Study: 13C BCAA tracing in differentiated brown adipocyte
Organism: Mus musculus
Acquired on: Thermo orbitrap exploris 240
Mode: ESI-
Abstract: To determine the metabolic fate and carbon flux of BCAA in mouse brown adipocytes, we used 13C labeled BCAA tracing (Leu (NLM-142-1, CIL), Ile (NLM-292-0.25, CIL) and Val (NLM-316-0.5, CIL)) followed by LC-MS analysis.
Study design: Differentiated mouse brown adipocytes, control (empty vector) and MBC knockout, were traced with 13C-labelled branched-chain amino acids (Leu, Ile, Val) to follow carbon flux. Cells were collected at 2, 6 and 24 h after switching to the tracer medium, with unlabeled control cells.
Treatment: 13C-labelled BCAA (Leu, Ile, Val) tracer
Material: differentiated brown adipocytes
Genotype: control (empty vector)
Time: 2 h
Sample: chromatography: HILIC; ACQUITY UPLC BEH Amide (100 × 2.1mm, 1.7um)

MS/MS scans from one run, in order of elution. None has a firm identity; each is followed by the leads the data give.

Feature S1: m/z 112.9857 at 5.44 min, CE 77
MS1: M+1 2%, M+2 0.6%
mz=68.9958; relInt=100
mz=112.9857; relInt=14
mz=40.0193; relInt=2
[M-H]- of C2HF3O2; best candidate, uncertain: Trifluoroacetic acid, O=C(O)C(F)(F)F.
Fragment ions: 68.9958 = CF3- (CO2 lost); 112.9857 = C2F3O2- precursor
Possible structures for C2HF3O2 [M-H]- (probability): Trifluoroacetic acid, O=C(O)C(F)(F)F, p=0.67; 2,2-difluoro-2-hydroxyacetyl fluoride, O=C(F)C(O)(F)F, p=0.05; not listed, p=0.28

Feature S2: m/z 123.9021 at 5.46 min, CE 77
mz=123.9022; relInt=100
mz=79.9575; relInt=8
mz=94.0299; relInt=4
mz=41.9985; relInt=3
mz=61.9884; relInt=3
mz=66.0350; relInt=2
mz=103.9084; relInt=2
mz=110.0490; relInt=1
Likely inorganic or metal-containing ion. This scan alone may not settle the call.

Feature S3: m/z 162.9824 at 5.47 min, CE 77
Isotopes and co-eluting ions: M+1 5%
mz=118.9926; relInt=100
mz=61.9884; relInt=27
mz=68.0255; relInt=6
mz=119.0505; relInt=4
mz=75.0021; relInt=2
Tentative composition C3F5O2-.
Fragment ions: 118.9926 = C2F5- (CO2 lost)

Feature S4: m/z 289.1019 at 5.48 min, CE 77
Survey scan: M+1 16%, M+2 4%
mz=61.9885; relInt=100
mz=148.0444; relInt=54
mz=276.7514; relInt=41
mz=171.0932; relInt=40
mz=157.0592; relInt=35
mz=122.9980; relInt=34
Tentative composition C15H17N2O2S-. Another ion of the same compound would help confirm this. Some main peaks are unassigned, so the spectrum may be mixed.

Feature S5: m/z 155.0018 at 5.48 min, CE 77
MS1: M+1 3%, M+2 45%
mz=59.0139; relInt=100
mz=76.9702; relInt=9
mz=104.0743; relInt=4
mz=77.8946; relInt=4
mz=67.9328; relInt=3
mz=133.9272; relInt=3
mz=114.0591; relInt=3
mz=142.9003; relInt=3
Tentative composition C3H7O5S-. This scan alone may not settle the call.
Fragment ions: 59.0139 = C2H3O2- (CH4O3S lost); 76.9702 = CHO2S- (C2H6O3 lost)

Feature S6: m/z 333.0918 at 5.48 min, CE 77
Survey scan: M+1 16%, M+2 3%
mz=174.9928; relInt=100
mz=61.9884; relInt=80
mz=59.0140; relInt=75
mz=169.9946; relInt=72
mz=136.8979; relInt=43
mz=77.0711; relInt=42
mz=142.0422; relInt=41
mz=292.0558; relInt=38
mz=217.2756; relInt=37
Tentative composition C16H17N2O4S-. This scan alone may not settle the call.
Fragment ions: 59.0140 = C2H3O2-; 77.0711 = C2H9N2O-; 142.0422 = C10H6O-•

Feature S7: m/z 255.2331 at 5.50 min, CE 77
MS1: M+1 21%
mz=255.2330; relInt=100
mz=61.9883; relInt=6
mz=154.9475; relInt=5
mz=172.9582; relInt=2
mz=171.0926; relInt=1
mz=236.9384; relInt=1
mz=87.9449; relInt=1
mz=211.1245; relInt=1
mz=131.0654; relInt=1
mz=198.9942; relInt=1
Composition C16H31O2-; not identified further.

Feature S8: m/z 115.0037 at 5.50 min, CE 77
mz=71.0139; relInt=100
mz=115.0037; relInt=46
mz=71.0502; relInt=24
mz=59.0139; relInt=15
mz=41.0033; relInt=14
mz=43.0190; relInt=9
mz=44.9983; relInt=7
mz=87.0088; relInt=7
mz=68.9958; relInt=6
Neutral losses: CO2 to 71.0139. Small ions: 87.0088 C3H3O3-, 71.0139 C3H3O2-, 59.0139 C2H3O2-, 43.0190 C2H3O-, 41.0033 C2HO-. No formula scored well. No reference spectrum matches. The spectrum may be mixed.

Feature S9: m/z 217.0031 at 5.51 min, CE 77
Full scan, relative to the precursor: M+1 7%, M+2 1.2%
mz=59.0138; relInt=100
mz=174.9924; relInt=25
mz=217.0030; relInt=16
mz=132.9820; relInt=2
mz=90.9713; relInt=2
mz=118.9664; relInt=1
Neutral losses: C2H2O to 174.9924. Small ions: 59.0138 C2H3O2-. No formula scored well. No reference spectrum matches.

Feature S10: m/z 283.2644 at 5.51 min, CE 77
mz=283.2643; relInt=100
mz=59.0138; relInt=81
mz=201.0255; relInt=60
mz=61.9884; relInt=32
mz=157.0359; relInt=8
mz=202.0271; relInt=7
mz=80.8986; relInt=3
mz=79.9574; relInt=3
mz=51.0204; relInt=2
Composition C18H35O2-; not identified further. The spectrum may be mixed.

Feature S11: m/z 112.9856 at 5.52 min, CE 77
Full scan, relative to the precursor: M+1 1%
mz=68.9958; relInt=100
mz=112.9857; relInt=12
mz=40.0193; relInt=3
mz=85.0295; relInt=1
Likely Trifluoroacetic acid, O=C(O)C(F)(F)F (C2HF3O2, [M-H]-). Class: Carboxylic acids and derivatives.
Fragment ions: 68.9958 = CF3- (CO2 lost); 112.9857 = C2F3O2- precursor
Possible structures for C2HF3O2 [M-H]- (probability): Trifluoroacetic acid, O=C(O)C(F)(F)F, p=0.82; not listed, p=0.18

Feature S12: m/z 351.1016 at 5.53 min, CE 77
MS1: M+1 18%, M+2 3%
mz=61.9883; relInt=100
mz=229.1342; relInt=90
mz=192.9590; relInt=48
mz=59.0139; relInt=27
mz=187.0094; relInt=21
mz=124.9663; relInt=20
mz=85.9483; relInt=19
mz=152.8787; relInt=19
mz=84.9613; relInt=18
Tentative composition C16H19N2O5S-. Another ion of the same compound would help confirm this.
Fragment ions: 59.0139 = C2H3O2-; 229.1342 = C14H17N2O- (C2H2O4S lost)

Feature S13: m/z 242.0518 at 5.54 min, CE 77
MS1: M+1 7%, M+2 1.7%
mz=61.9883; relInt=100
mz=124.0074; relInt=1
Tentative composition C6H12NO9-. This scan alone may not settle the call.

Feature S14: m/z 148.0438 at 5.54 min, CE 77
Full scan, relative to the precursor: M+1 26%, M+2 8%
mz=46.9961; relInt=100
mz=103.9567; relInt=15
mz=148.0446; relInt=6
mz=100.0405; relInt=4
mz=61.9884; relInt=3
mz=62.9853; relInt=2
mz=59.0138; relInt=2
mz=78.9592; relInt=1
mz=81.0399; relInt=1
No formula scored well. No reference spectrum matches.

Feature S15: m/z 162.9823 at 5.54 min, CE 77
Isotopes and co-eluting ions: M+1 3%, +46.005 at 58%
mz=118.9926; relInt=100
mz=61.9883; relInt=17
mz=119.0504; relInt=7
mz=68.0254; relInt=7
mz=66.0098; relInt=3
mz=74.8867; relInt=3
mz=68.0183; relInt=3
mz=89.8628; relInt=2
Tentative composition C3F5O2-.
Fragment ions: 118.9926 = C2F5- (CO2 lost)

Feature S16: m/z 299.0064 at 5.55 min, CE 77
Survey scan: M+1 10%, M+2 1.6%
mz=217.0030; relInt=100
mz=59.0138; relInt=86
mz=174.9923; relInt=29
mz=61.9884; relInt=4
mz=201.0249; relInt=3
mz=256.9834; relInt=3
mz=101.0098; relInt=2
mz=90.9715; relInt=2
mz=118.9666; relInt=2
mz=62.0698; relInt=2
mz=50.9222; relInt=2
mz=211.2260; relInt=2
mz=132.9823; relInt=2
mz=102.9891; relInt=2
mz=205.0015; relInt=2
Likely formula C4H10O6S ([M+CF3COO]-, ion C6H10F3O8S-). Another ion of the same compound would help confirm this.
Fragment ions: 59.0138 = C2H3O2-; 174.9923 = C2H7O7S- (C4H3F3O lost); 217.0030 = C4H9O8S- (C2HF3 lost)

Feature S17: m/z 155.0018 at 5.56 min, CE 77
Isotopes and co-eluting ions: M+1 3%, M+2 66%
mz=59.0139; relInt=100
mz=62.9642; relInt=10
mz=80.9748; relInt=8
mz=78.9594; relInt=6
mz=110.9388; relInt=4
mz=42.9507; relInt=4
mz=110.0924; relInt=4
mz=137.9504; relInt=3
Tentative composition C3H7O5S-. This scan alone may not settle the call.
Fragment ions: 59.0139 = C2H3O2- (CH4O3S lost)

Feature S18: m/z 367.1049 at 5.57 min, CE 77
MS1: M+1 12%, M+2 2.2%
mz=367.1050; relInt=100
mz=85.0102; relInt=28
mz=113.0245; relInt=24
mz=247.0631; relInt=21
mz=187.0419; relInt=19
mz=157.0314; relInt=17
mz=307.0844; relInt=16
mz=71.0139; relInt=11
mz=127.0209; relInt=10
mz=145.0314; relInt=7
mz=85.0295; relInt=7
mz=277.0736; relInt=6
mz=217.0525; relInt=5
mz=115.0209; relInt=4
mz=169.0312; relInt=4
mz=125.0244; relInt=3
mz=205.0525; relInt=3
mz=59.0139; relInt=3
Neutral losses: C2H4O2 to 307.0844, C6H10O5 to 205.0525, C6H12O6 to 187.0419. Small ions: 125.0244 C6H5O3-, 113.0245 C5H5O3-, 85.0295 C4H5O2-, 71.0139 C3H3O2-, 59.0139 C2H3O2-. Possible markers: 113.0245 (hexuronic acid or hexose fragment). No formula scored well. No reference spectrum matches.

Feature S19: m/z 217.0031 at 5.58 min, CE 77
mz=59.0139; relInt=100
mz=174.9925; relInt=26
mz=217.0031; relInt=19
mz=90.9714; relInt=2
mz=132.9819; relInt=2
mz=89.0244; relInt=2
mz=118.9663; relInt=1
Small ions: 59.0139 C2H3O2-. Ranked ion formulas (unconfirmed): C4H11O6P2- (score 0.08, explains 55%). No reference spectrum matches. The spectrum may be mixed.

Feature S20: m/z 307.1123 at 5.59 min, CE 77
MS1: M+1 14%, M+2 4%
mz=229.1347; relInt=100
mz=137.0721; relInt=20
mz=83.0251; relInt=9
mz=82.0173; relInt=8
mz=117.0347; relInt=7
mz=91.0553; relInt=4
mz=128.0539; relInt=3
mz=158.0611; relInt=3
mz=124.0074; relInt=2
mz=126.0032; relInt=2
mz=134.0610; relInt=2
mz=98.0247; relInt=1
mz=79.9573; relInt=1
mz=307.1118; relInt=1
Likely benzylpenilloic acid, CC1(C)SC(CNC(=O)Cc2ccccc2)NC1C(=O)O (C15H20N2O3S, [M-H]-). Class: Carboxylic acids and derivatives.
Fragment ions: 83.0251 = C3H3N2O-; 91.0553 = C7H7- (piece *Cc1ccccc1); 117.0347 = C8H5O- (piece *C(=O)Cc1ccccc1); 137.0721 = C7H9N2O- (C8H10O2S lost); 229.1347 = C14H17N2O- (CH2O2S lost); 307.1118 = C15H19N2O3S- precursor
Possible structures for C15H20N2O3S [M-H]- (probability): benzylpenilloic acid, CC1(C)SC(CNC(=O)Cc2ccccc2)NC1C(=O)O, p=0.73; not listed, p=0.27

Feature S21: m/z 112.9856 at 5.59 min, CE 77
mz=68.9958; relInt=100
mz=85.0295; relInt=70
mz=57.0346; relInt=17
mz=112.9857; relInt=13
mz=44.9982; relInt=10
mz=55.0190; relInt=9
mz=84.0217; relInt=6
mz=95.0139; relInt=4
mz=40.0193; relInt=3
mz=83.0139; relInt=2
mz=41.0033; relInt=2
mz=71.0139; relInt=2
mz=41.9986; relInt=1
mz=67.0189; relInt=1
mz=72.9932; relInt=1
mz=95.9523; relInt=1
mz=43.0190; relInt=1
[M-H]- of C2HF3O2; a weak lead is Trifluoroacetic acid, O=C(O)C(F)(F)F or something close to it. Class: Carboxylic acids and derivatives. The spectrum may be mixed.
Fragment ions: 68.9958 = CF3- (CO2 lost); 112.9857 = C2F3O2- precursor
Possible structures for C2HF3O2 [M-H]- (probability): Trifluoroacetic acid, O=C(O)C(F)(F)F, p=0.47; not listed, p=0.53

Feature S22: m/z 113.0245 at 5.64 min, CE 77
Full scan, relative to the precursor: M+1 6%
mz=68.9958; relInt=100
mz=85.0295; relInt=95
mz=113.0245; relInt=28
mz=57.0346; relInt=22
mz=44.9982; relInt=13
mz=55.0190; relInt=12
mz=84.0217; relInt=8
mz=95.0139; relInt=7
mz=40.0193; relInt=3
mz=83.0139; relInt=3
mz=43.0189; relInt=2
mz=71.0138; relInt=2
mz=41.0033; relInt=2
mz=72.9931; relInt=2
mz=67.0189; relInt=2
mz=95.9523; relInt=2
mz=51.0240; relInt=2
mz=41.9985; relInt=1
Likely formula C5H6O3 ([M-H]-, ion C5H5O3-).
Fragment ions: 44.9982 = CHO2- (C4H4O lost); 55.0190 = C3H3O- (C2H2O2 lost); 57.0346 = C3H5O- (C2O2 lost); 85.0295 = C4H5O2- (CO lost); 95.0139 = C5H3O2- (H2O lost); 113.0245 = C5H5O3- precursor
Possible structures for C5H6O3 [M-H]- (probability): CC1=C(O)C(=O)CO1, p=0.37; 2-hydroxypent-2-enedial, O=CCC=C(O)C=O, p=0.12; 2-hydroxy-5-methylfuran-3-one, CC1=CC(=O)C(O)O1, p=0.04; not listed, p=0.47

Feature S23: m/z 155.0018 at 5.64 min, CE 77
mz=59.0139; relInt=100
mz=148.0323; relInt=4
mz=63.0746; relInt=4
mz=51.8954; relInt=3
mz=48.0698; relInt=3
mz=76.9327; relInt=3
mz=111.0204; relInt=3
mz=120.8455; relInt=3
Tentative composition C3H7O5S-. This scan alone may not settle the call.
Fragment ions: 59.0139 = C2H3O2- (CH4O3S lost)

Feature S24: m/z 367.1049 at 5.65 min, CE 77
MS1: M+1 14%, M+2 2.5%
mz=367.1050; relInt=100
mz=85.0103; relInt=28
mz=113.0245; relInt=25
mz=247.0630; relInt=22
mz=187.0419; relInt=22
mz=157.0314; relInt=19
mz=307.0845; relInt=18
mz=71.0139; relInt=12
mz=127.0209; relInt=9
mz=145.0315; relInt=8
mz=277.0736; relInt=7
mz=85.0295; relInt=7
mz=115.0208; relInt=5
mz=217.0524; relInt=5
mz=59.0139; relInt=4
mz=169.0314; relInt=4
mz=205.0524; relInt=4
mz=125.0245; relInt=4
Neutral losses: C2H4O2 to 307.0845, C6H10O5 to 205.0524, C6H12O6 to 187.0419. Small ions: 125.0245 C6H5O3-, 113.0245 C5H5O3-, 85.0295 C4H5O2-, 71.0139 C3H3O2-, 59.0139 C2H3O2-. Possible markers: 113.0245 (hexuronic acid or hexose fragment). No formula scored well. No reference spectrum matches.

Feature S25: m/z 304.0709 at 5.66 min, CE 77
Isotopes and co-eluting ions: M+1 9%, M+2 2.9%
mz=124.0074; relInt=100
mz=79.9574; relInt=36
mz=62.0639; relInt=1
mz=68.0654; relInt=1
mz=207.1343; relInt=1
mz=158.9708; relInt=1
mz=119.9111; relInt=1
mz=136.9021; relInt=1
Tentative composition C8H18NO9S-.
Fragment ions: 124.0074 = C2H6NO3S- (C6H12O6 lost)
